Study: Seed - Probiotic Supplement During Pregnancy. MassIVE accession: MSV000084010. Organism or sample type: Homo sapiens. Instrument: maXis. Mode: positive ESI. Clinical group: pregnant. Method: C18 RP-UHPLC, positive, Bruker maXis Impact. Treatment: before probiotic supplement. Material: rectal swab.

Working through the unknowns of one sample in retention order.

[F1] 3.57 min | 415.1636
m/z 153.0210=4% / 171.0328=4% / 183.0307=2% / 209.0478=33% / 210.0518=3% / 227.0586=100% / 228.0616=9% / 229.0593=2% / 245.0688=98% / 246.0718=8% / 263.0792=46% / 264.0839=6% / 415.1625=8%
Reads as calcium adduct ion (CaC18H31O8+). A better scan would help confirm this. Confidence 0.66.

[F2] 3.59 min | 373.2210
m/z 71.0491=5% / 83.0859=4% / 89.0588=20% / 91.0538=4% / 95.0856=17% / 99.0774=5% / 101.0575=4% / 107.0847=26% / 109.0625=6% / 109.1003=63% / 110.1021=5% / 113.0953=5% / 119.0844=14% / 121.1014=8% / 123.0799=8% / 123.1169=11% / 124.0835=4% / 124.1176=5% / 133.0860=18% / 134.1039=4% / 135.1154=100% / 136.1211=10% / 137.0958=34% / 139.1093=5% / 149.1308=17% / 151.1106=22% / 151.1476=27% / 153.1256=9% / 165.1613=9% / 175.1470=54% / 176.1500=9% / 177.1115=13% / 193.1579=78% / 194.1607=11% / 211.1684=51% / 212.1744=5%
C19H33O7+; most likely C19H32O7 as [M+H]+. No structure assigned. Likely class: Fatty Acyls. A better scan would help confirm this. Confidence 0.89.
Structure candidates for C19H32O7 [M+H]+, most likely first: CC1=CC(=O)CC(C)(C)C1CCC(C)OC1OC(CO)C(O)C(O)C1O: 11%; something else: 89%
Assigned peaks: 71.0491 C4H7O+; 89.0588 C4H9O2+; 95.0856 C7H11+; 107.0847 C8H11+; 109.1003 C8H13+; 113.0953 C7H13O+; 119.0844 C9H11+; 121.1014 C9H13+; 123.0799 C8H11O+; 123.1169 C9H15+; 133.0860 C6H13O3+; 135.1154 C10H15+; 137.0958 C9H13O+; 151.1106 C10H15O+; 151.1476 C11H19+; 175.1470 C13H19+ (C6H14O7 lost); 177.1115 C8H17O4+ (C11H16O3 lost); 193.1579 C13H21O+ (C6H12O6 lost); 211.1684 C13H23O2+ (C6H10O5 lost)

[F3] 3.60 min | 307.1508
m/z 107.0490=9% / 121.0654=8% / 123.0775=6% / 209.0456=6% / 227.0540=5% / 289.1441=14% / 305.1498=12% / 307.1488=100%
Tentative composition C15H24NaO5+. Confidence 0.51.
Assigned peaks: 107.0490 C7H7O+; 121.0654 C8H9O+ (C7H15NaO4 lost); 123.0775 C6H12NaO+ (C9H12O4 lost); 289.1441 C15H22NaO4+ (H2O lost); 307.1488 C15H24NaO5+ precursor

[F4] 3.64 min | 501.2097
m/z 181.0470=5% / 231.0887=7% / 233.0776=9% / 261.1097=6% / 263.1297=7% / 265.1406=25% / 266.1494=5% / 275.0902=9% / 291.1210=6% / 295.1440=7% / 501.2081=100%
[M+Na]+ of C25H34O9; a weak lead is OCC1OC(OC(CCc2ccc(O)cc2)CC(O)CCc2ccc(O)cc2)C(O)C(O)C1O or something close to it. This ion alone may not settle the call. Confidence 0.50.
Assigned peaks: 181.0470 C7H10NaO4+; 231.0887 C10H15O6+; 233.0776 C11H14NaO4+; 263.1297 C15H19O4+; 265.1406 C13H22NaO4+; 501.2081 C25H34NaO9+ precursor

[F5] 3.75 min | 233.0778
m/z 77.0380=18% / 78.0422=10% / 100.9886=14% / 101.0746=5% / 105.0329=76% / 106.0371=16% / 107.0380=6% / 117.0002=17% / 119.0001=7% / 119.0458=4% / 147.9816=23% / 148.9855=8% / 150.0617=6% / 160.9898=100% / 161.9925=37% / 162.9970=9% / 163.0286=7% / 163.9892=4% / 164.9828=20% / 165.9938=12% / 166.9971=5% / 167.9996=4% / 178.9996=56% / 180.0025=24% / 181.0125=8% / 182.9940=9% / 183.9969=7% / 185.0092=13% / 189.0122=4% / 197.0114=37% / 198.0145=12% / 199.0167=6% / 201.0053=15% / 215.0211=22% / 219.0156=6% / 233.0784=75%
Ion formula C11H14NaO4+; adduct and structure open. Much of the strong signal is not assigned to this ion.

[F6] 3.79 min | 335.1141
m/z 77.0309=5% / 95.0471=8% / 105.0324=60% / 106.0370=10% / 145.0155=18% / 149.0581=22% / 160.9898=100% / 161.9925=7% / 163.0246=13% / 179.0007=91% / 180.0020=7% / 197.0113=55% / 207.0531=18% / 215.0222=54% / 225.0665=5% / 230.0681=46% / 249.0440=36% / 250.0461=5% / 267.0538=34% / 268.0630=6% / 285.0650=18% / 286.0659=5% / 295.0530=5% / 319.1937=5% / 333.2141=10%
Likely metal adduct ion. Confidence 0.66.

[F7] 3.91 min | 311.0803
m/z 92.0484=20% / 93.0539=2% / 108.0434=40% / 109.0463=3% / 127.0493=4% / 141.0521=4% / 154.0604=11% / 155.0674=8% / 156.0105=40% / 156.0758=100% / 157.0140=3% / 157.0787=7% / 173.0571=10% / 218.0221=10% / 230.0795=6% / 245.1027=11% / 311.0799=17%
Likely Sulfadimethoxine, COc1cc(NS(=O)(=O)c2ccc(N)cc2)nc(OC)n1 (C12H14N4O4S, [M+H]+). Likely class: Benzene and substituted derivatives. Confidence 0.79.
Structure candidates for C12H14N4O4S [M+H]+, most likely first: Sulfadimethoxine, COc1cc(NS(=O)(=O)c2ccc(N)cc2)nc(OC)n1: 79%; sulphamoprine, COc1cc(OC)nc(NS(=O)(=O)c2ccc(N)cc2)n1: 9%; Sulfadoxine, COc1ncnc(NS(=O)(=O)c2ccc(N)cc2)c1OC: 5%; something else: 7%
Assigned peaks: 92.0484 C6H6N+; 154.0604 C6H8N3O2+ (C6H7NO2S lost); 156.0758 C6H10N3O2+ (C6H5NO2S lost); 173.0571 C6H9N2O4+ (C6H6N2S lost); 245.1027 C12H13N4O2+ (H2O2S lost); 311.0799 C12H15N4O4S+ precursor

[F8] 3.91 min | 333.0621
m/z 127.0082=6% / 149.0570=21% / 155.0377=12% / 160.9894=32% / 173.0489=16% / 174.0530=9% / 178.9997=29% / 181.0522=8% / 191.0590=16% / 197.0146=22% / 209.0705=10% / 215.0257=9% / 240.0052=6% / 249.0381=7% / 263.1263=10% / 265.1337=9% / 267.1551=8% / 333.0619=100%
Likely Sulfadimethoxine, COc1cc(NS(=O)(=O)c2ccc(N)cc2)nc(OC)n1 (C12H14N4O4S, [M+Na]+). Likely class: Benzene and substituted derivatives. This ion alone may not settle the call. Confidence 0.74.
Assigned peaks: 178.9997 C4H4N4NaOS+ (C8H10O3 lost); 333.0619 C12H14N4NaO4S+ precursor

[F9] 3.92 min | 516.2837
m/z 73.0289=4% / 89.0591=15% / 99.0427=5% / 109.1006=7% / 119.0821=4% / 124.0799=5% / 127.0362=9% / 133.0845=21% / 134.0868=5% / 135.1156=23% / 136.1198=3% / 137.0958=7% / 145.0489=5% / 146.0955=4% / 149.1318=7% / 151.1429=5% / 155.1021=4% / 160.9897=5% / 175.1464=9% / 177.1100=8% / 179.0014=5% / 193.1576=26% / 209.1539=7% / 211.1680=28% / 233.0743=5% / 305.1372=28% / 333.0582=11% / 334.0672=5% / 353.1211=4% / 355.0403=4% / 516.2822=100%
By mass alone: 89.0591 C4H9O2+, 73.0289 C3H5O2+. Often a marker: 89.0591 (polyethylene glycol unit); isomers are possible. No formula scored well. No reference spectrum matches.

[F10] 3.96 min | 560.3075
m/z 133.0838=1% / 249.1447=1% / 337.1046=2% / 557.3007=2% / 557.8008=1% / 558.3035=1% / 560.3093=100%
Ion formula C27H46NO11+; adduct and structure open. A better scan would help confirm this.

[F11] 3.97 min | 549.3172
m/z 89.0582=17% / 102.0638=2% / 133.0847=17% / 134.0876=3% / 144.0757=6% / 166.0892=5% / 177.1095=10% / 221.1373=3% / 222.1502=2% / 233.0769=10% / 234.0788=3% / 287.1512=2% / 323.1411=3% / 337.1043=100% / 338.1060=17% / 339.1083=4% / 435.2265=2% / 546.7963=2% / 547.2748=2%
Tentative composition C23H49O14+. A better scan would help confirm this. Much of the strong signal is not assigned to this ion.

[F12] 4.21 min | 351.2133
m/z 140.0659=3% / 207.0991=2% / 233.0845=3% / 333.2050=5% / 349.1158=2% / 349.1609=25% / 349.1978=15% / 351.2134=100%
Tentative composition C18H32NaO5+.

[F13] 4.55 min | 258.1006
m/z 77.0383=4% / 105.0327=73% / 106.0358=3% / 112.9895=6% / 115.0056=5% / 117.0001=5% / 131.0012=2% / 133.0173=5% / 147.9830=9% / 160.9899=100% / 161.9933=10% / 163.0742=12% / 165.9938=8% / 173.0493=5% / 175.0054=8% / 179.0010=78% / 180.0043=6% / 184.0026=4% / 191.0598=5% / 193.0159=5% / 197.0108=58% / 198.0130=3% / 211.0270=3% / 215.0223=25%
Likely metal adduct ion. Confidence 0.55.

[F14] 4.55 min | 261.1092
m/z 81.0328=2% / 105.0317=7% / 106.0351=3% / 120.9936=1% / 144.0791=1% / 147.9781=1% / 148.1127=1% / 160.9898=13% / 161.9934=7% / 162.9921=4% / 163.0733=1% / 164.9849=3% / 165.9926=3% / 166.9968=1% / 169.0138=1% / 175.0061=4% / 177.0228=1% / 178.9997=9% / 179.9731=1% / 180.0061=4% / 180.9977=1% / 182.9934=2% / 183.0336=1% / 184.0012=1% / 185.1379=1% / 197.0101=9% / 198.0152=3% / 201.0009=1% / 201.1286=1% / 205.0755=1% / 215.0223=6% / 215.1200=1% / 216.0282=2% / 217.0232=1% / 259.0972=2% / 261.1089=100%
Reads as calcium adduct ion (CaC10H23NO2S+). Confidence 0.59.

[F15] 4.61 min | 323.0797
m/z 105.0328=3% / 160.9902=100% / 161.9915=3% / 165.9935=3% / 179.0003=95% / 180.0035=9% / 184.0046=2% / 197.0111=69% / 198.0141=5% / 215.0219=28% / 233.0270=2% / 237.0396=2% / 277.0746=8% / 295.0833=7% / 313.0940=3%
Likely metal adduct ion. Confidence 0.71.

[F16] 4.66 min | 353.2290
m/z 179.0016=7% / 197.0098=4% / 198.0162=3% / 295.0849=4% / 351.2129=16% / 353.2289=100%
Tentative composition C18H34NaO5+. A better scan would help confirm this.
